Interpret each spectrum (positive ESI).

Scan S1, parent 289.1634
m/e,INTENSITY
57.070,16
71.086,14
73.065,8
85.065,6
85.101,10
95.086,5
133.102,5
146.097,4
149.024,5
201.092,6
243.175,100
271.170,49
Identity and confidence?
Fragments with one fitting formula: 133.102 C10H13+, 85.101 C6H13+, 85.065 C5H9O+, 73.065 C4H9O+, 71.086 C5H11+, 57.070 C4H9+. Elutes at 16.4 min.

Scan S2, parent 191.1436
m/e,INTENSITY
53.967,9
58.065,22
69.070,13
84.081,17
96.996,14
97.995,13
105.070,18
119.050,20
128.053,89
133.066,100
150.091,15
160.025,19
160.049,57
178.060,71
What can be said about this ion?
Fragments with one fitting formula: 105.070 C8H9+, 69.070 C5H9+. Elutes at 16.7 min.

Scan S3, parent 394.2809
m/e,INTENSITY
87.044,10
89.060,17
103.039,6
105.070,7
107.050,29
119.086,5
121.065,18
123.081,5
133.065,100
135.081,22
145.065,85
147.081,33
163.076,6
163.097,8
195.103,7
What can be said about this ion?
Candidate ion formulas, none certain: C19H40NO7+ 0.86. Top candidate: [M+NH4]+ of C19H36O7. If C19H40NO7+: main product ions: 195.103 C11H15O3+, 163.097 C7H15O4+, 163.076 C10H11O2+, 147.081 C10H11O+, 145.065 C10H9O+, 135.081 C9H11O+, 133.065 C9H9O+, 123.081 C8H11O+, 121.065 C8H9O+, 119.086 C9H11+, 107.050 C7H7O+, 105.070 C8H9+, 103.039 C4H7O3+, 89.060 C4H9O2+, 87.044 C4H7O2+. Elutes at 17.5 min.

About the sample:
Acquired on: Q Exactive
Preparation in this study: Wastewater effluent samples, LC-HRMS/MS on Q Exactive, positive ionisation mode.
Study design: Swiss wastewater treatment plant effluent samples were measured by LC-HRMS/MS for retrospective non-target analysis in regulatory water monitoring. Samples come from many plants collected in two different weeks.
Run details: material: wastewater effluent; method: positive mode LC-MS/MS Q Exactive
Dataset: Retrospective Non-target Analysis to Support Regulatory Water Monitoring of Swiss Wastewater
